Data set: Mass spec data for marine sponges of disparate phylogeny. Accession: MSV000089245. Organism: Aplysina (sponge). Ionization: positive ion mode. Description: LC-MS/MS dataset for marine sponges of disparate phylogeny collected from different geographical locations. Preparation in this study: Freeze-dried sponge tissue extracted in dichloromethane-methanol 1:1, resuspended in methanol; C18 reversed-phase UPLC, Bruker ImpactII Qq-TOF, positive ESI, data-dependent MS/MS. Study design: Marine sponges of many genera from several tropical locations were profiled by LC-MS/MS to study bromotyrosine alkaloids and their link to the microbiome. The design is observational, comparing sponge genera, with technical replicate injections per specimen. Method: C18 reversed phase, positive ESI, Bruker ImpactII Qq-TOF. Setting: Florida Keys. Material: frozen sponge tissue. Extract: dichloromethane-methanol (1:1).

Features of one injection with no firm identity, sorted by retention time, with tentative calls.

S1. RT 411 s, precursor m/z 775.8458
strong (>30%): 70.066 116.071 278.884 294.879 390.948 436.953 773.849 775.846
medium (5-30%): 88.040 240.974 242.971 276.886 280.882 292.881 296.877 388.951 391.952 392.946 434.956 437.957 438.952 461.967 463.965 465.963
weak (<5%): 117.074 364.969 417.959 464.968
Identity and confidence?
Low-mass fragments fit 116.071 C5H10NO2+, 88.040 C3H6NO2+, 70.066 C4H8N+. Possible markers: 70.066 (proline immonium).

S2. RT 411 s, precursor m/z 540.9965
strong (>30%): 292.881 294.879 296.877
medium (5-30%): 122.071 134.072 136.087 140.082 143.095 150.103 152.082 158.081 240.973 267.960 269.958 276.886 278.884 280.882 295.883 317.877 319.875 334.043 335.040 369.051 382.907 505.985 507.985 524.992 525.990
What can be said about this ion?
Likely inorganic or metal-containing ion. Confidence 0.80.

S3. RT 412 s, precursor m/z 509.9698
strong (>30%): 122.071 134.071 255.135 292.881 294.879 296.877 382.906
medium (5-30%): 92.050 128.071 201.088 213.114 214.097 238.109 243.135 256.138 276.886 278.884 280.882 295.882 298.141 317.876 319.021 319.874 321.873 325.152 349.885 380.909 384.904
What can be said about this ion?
Low-mass fragments fit 134.071 C7H8N3+, 128.071 C6H10NO2+, 122.071 C6H8N3+, 92.050 C6H6N+.

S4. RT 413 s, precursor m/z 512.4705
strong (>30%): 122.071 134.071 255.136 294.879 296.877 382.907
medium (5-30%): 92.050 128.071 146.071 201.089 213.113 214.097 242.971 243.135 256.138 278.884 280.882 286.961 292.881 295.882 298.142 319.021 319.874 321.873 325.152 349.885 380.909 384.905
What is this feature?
Low-mass fragments fit 146.071 C8H8N3+, 134.071 C7H8N3+, 128.071 C6H10NO2+, 122.071 C6H8N3+, 92.050 C6H6N+.

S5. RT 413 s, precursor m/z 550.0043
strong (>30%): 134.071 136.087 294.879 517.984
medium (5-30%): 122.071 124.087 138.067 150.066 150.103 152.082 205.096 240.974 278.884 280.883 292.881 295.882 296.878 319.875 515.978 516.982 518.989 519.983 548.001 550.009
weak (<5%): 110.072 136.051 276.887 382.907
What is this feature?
Low-mass fragments fit 152.082 C7H10N3O+, 150.103 C8H12N3+, 138.067 C6H8N3O+, 136.087 C7H10N3+, 134.071 C7H8N3+, 124.087 C6H10N3+, 122.071 C6H8N3+.

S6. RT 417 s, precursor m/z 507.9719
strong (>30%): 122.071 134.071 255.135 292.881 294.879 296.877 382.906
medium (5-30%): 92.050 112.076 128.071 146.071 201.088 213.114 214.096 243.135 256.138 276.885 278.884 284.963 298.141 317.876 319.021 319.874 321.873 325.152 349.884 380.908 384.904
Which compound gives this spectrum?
Low-mass fragments fit 146.071 C8H8N3+, 134.071 C7H8N3+, 128.071 C6H10NO2+, 122.071 C6H8N3+, 112.076 C6H10NO+, 92.050 C6H6N+.

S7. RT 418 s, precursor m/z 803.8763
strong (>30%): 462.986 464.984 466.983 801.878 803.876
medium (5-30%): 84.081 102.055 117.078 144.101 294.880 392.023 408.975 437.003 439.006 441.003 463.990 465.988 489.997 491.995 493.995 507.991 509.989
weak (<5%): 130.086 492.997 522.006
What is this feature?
Low-mass fragments fit 130.086 C6H12NO2+, 102.055 C4H8NO2+, 84.081 C5H10N+.

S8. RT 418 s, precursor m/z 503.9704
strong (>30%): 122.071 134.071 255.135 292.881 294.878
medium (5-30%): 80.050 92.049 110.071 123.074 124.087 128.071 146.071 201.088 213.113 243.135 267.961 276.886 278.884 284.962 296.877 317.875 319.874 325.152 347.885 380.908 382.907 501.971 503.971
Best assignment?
Low-mass fragments fit 146.071 C8H8N3+, 134.071 C7H8N3+, 128.071 C6H10NO2+, 124.087 C6H10N3+, 122.071 C6H8N3+, 110.071 C5H8N3+, 92.049 C6H6N+, 80.050 C5H6N+.

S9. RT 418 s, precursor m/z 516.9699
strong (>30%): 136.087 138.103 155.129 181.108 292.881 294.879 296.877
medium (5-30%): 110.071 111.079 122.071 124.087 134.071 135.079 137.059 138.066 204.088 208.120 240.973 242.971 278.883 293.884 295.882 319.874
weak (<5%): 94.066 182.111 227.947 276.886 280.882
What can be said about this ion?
Low-mass fragments fit 155.129 C7H15N4+, 138.103 C7H12N3+, 138.066 C6H8N3O+, 136.087 C7H10N3+, 134.071 C7H8N3+, 124.087 C6H10N3+, 122.071 C6H8N3+, 110.071 C5H8N3+.

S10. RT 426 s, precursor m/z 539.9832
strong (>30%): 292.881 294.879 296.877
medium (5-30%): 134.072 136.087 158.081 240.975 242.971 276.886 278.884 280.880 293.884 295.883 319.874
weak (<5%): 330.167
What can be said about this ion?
Likely inorganic or metal-containing ion. Confidence 0.80.

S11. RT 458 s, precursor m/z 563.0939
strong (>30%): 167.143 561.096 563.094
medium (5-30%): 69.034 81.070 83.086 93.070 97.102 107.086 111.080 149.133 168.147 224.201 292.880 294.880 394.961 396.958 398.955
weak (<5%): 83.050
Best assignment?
Low-mass fragments fit 167.143 C11H19O+, 149.133 C11H17+, 111.080 C7H11O+, 107.086 C8H11+, 97.102 C7H13+, 93.070 C7H9+, 83.086 C6H11+, 83.050 C5H7O+, 81.070 C6H9+, 69.034 C4H5O+.

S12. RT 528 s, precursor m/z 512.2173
strong (>30%): 181.026 495.191 [C24H28N6O4P+ (loss of NH3)]
medium (5-30%): 83.050 [C5H7O+] 127.016 [C2H8O4P+] 179.046 227.046 283.109 313.120 [C18H13N6+] 369.183 496.194
weak (<5%): 147.117 [C11H15+] 175.015 182.030 195.042 257.059 314.123 439.127 [C20H20N6O4P+ (loss of C4H11N)] 497.197
What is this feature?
Tentative composition C24H31N7O4P+. This ion alone may not settle the call. Confidence 0.74.

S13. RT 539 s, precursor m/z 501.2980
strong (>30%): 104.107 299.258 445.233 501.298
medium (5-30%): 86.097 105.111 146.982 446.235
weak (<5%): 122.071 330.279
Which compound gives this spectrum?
Low-mass fragments fit 104.107 C5H14NO+, 86.097 C5H12N+. Possible markers: 104.107 (choline).

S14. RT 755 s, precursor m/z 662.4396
strong (>30%): 184.073 [C5H15NO4P+]
medium (5-30%): 185.077 662.439 [precursor]
weak (<5%): 86.097 [C5H12N+]
Which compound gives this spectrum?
Likely the lipid PS O-28:2 (C34H64NO9P, [M+H]+). Confidence 0.74.

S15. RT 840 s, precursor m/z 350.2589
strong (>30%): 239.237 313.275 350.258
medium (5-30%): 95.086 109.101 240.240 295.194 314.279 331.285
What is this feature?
Low-mass fragments fit 109.101 C8H13+, 95.086 C7H11+.

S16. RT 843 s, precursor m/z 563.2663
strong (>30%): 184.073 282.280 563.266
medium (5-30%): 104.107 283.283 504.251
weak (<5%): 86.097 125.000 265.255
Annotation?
Low-mass fragments fit 104.107 C5H14NO+, 86.097 C5H12N+. Possible markers: 104.107 (choline).

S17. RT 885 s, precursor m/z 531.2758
strong (>30%): 119.086 [C9H11+]
medium (5-30%): 120.089 133.065 [C9H9O+] 263.127 [C15H19O4+] 531.275 [precursor]
weak (<5%): 135.081 397.201
Annotation?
Tentative composition C33H39O6+. This ion alone may not settle the call. Confidence 0.58.

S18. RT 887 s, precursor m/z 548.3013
strong (>30%): 119.086 [C9H11+]
medium (5-30%): 120.089 133.065 [C9H9O+] 135.080 [C9H11O+] 263.128 [C15H19O4+] 397.201 [C24H29O5+] 531.275 [C33H39O6+ (loss of NH3)] 532.278
weak (<5%): 111.044 [C6H7O2+] 533.280
Identity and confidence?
C33H42NO6+; most likely C33H38O6 as [M+NH4]+. No structure assigned. A better scan would help confirm this. Confidence 0.83.

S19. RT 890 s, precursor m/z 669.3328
strong (>30%): 181.026 [C5H10O5P+] 369.183 [C19H30O5P+] 669.332 [precursor]
medium (5-30%): 83.050 [C5H7O+] 189.031 [C7H10O4P+] 227.047 [C10H12O4P+] 245.094 [C11H18O4P+] 283.110 [C14H20O4P+] 313.120 [C15H22O5P+] 314.123 370.188 557.207 [C26H39O9P2+] 613.268 [C30H47O9P2+ (loss of C4H8)]
weak (<5%): 147.117 [C11H15+] 175.016 [C6H8O4P+] 241.062 [C11H14O4P+] 257.057 [C11H14O5P+]
Identity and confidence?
Tentative composition C34H55O9P2+. Confidence 0.57.
